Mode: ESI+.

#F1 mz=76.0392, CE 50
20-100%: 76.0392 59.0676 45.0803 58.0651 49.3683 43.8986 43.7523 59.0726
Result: Ion formula probably C2H6NO2+. This scan alone may not settle the call. Much of the strong signal is not assigned to this ion. tR 912 s.

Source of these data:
Organism: Escherichia coli
MS platform: Thermo Orbitrap Exploris 240
Treatment: untreated growth control
Material: culture supernatant
Time: 2 h
Strain: clinical isolate
Run details: sample source: E coli bacteria medium supernatant; timepoint: 2h
Title: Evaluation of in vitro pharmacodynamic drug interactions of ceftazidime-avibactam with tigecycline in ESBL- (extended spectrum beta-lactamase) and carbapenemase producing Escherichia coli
